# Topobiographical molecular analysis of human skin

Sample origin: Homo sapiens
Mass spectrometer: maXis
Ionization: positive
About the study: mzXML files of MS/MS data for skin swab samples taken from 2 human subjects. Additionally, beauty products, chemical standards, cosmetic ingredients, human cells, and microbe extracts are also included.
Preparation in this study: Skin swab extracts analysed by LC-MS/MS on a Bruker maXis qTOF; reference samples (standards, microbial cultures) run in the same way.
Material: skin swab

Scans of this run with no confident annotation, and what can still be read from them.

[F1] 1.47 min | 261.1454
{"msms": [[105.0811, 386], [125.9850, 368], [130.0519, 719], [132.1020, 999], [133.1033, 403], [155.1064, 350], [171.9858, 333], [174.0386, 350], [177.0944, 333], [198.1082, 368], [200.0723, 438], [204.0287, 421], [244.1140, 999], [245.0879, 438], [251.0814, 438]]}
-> [M+H]+ of C11H20N2O5; a weak lead is gamma-Glutamylleucine, CC(C)CC(NC(=O)CCC(N)C(=O)O)C(=O)O or something close to it.

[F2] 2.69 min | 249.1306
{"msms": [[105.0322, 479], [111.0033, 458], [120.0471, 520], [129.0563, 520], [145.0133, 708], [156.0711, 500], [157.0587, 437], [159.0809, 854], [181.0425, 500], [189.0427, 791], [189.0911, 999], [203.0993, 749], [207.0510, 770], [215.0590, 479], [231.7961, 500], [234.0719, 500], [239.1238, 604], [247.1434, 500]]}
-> Tentative composition C11H21O6+. A better scan would help confirm this.

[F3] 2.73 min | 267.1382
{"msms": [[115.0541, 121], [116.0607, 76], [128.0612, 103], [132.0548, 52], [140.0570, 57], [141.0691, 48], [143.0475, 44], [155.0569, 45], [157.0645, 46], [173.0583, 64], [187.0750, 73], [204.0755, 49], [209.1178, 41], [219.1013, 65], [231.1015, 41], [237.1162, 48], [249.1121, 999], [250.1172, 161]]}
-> Likely metal adduct ion. Estimated probability 0.64.

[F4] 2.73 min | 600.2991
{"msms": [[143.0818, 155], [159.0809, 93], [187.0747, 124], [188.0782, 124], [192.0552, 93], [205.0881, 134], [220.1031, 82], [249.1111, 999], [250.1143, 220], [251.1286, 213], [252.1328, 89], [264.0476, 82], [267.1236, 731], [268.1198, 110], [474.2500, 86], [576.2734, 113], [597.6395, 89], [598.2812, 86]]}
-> Tentative composition C29H46NO12+. A better scan would help confirm this. Estimated probability 0.79.
Fragment ions: m/z 264.0476 C12H10NO6+; m/z 249.1111 C14H17O4+; m/z 187.0747 C12H11O2+; m/z 159.0809 C11H11O+

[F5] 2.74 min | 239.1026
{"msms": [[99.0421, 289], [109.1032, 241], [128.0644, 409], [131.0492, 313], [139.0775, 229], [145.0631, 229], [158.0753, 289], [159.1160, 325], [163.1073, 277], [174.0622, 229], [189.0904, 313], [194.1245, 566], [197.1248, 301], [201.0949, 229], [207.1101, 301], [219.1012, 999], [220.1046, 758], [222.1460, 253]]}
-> Tentative composition C11H15N2O4+. A better scan would help confirm this.

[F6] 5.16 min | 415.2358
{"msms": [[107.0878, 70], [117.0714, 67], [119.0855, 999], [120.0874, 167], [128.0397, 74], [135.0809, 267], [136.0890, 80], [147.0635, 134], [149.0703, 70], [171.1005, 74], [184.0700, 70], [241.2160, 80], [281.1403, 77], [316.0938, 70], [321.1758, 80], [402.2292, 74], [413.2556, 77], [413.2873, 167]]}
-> Tentative composition C27H31N2O2+. A better scan would help confirm this. Estimated probability 0.74.
Fragment ions: m/z 149.0703 C8H9N2O+; m/z 135.0809 C9H11O+; m/z 119.0855 C9H11+

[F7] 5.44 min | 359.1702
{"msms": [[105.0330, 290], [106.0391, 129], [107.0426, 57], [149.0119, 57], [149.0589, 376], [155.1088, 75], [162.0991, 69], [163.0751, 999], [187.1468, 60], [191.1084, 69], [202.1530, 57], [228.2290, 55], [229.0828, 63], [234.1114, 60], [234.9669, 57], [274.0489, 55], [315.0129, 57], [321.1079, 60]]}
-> Tentative composition C17H27O8+. Another ion of the same compound would help confirm this. Estimated probability 0.74.
Fragment ions: m/z 229.0828 C14H13O3+ loss of C3H14O5; m/z 187.1468 C14H19+ loss of C3H8O8; m/z 163.0751 C10H11O2+ loss of C7H16O6; m/z 149.0589 C9H9O2+; m/z 105.0330 C7H5O+

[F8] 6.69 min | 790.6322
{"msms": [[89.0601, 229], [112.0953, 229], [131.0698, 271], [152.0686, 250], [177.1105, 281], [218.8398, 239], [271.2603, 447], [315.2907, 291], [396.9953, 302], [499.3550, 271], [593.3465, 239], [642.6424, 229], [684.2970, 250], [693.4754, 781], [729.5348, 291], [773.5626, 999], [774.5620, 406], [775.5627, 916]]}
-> Tentative composition C44H89NO8P+.

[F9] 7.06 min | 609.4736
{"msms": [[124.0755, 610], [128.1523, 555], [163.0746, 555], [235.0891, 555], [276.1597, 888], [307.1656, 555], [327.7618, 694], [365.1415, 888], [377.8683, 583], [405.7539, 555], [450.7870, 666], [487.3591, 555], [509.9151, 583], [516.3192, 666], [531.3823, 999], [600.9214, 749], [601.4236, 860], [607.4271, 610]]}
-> Tentative composition C34H66NaO7+. Another ion of the same compound would help confirm this.

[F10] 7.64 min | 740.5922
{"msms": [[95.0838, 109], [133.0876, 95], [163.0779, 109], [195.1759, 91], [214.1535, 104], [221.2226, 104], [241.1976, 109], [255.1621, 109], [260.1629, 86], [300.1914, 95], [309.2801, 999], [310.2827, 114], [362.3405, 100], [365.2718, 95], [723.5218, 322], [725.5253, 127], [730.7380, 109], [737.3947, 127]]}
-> Tentative composition C43H83NO6P+. Another ion of the same compound would help confirm this. Estimated probability 0.55.
Fragment ions: m/z 362.3405 C24H44NO+; m/z 309.2801 C20H37O2+; m/z 260.1629 C16H22NO2+; m/z 221.2226 C16H29+; m/z 95.0838 C7H11+

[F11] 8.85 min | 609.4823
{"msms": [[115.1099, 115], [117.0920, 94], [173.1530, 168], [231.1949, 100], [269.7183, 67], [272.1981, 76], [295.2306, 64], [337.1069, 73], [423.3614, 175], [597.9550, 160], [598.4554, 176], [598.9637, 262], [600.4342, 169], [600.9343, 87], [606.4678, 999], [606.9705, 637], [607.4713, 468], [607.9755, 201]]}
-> Tentative composition C35H65N2O6+. Another ion of the same compound would help confirm this.

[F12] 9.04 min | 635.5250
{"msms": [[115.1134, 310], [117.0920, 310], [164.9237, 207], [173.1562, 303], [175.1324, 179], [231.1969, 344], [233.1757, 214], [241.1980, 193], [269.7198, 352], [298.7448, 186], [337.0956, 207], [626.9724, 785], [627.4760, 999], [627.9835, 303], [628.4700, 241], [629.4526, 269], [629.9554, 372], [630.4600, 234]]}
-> Tentative composition C39H71O6+. A better scan would help confirm this.

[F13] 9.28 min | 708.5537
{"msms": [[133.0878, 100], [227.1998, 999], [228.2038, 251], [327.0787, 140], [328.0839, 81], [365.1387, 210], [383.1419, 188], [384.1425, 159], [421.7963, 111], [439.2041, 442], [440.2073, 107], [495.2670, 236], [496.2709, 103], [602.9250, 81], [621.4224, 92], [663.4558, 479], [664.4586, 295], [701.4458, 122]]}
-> Tentative composition C38H78NO10+. A better scan would help confirm this.

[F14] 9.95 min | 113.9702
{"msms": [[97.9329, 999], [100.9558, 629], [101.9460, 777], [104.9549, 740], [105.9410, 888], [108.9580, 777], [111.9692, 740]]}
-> Likely inorganic or metal-containing ion. A better scan would help confirm this. Estimated probability 0.63.
